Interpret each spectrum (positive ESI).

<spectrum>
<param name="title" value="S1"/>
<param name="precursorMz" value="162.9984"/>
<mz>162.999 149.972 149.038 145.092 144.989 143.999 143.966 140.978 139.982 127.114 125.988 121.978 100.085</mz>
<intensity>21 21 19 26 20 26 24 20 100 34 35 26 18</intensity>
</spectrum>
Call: Reads as inorganic or metal-containing ion. A better scan would help confirm this. tR 0.9 min.

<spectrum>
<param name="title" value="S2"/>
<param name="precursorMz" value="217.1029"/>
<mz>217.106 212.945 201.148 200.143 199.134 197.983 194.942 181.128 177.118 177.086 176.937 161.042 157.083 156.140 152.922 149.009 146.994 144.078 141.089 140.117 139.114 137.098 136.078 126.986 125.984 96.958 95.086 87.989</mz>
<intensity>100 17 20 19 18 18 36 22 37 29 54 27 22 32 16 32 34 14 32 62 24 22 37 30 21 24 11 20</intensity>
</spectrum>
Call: Low-mass fragments fit 137.098 C9H13O+, 95.086 C7H11+. No formula scored well. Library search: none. tR 1.9 min.

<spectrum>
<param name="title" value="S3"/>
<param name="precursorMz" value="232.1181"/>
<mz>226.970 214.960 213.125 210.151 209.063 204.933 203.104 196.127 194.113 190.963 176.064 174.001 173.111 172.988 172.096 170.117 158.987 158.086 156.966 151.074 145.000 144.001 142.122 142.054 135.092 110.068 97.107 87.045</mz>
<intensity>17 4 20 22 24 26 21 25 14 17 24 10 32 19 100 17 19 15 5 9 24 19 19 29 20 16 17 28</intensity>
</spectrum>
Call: Tentative composition C10H18NO5+. Some main peaks are unassigned, so the spectrum may be mixed. tR 2.0 min.

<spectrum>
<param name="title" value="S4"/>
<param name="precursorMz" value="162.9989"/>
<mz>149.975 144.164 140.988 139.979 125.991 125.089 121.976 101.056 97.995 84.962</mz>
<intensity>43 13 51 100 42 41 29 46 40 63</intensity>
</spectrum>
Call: Reads as inorganic or metal-containing ion. A better scan would help confirm this. tR 1.0 min.

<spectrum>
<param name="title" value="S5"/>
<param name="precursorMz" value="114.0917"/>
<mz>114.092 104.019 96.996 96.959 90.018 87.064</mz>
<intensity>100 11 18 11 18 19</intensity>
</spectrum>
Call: Ion formula C6H12NO+; adduct and structure open. tR 1.7 min.

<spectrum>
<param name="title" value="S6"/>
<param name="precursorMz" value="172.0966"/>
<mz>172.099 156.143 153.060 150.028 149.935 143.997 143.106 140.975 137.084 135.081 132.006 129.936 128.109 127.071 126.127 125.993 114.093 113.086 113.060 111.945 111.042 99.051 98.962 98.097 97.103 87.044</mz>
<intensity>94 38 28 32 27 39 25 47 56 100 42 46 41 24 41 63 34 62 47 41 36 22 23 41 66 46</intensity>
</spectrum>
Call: Low-mass fragments fit 128.109 C7H14NO+, 98.097 C6H12N+, 87.044 C4H7O2+. No formula scored well. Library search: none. tR 2.1 min.

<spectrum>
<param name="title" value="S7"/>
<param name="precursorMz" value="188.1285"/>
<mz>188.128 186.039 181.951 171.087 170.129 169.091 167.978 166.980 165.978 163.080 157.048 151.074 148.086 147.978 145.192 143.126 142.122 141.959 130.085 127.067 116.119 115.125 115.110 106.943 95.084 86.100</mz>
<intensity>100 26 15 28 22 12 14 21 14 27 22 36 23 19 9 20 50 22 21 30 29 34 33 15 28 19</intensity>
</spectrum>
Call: Likely formula C9H17NO3 ([M+H]+, ion C9H18NO3+). Some main peaks are unassigned, so the spectrum may be mixed. tR 2.0 min.

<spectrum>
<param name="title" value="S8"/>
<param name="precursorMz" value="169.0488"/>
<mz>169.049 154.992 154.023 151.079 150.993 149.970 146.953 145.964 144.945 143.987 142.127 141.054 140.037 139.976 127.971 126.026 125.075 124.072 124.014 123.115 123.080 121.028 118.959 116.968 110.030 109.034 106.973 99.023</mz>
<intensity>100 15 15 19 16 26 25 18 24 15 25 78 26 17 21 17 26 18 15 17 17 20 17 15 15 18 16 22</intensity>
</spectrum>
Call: Neutral losses: CO to 141.054. No formula scored well. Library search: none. tR 2.2 min.

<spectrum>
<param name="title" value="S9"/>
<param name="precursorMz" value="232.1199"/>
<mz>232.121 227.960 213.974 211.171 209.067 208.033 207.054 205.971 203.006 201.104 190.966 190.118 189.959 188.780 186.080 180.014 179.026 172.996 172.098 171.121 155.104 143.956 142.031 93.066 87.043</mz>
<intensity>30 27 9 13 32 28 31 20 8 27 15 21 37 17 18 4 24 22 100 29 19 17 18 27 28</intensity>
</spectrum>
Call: Tentative composition C10H18NO5+. A better scan would help confirm this. Some main peaks are unassigned, so the spectrum may be mixed. tR 2.0 min.

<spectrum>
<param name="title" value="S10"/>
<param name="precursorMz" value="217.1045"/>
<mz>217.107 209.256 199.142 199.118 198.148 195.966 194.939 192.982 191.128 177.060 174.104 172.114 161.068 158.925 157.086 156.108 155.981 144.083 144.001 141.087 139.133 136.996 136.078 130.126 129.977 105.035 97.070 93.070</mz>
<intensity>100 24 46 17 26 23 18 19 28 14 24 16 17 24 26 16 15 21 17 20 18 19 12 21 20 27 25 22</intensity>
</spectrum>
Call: Low-mass fragments fit 93.070 C7H9+. No formula scored well. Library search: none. tR 2.0 min.

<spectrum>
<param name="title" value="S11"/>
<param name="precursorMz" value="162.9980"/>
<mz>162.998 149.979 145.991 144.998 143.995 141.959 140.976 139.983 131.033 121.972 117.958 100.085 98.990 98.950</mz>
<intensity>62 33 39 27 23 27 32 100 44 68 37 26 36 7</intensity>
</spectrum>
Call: Reads as inorganic or metal-containing ion. A better scan would help confirm this. tR 0.8 min.

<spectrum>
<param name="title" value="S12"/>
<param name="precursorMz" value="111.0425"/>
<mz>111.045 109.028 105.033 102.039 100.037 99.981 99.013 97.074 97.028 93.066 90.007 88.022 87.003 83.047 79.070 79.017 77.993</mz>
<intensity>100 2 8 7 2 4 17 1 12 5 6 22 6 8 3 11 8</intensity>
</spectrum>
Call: Neutral losses: CO to 83.047, CH4O to 79.017. No formula scored well. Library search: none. tR 1.0 min.

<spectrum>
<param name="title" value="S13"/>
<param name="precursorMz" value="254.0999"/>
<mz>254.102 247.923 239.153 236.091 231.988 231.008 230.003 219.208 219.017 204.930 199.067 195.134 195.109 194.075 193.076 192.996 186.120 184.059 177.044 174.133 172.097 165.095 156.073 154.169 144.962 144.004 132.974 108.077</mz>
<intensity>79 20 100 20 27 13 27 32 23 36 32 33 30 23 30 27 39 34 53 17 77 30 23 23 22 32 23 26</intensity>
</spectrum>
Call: Tentative composition C10H17NNaO5+. Another ion of the same compound would help confirm this. Some main peaks are unassigned, so the spectrum may be mixed. tR 1.9 min.

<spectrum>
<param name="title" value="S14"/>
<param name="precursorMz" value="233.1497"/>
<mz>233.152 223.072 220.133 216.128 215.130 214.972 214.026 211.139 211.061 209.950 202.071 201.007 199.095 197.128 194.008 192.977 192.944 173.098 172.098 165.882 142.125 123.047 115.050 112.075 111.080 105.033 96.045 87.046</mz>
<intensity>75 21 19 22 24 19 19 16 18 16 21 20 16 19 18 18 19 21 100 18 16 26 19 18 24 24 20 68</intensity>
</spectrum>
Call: Tentative composition C10H21N2O4+. tR 2.2 min.

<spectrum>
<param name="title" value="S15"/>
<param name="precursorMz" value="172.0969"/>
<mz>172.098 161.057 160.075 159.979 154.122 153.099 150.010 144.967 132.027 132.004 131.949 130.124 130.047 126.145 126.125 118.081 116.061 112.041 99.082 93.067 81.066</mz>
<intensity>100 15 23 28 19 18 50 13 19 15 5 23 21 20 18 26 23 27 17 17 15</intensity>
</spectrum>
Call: Tentative composition C8H14NO3+. A better scan would help confirm this. Some main peaks are unassigned, so the spectrum may be mixed. tR 2.2 min.

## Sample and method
Organism: Homo sapiens
Mass spectrometer: maXis
Preparation in this study: Skin swabs extracted; C18 reversed-phase LC-MS/MS, positive mode, maXis qTOF.
Sample: method: C18 reversed-phase, positive mode, maXis; material: skin swab
Dataset: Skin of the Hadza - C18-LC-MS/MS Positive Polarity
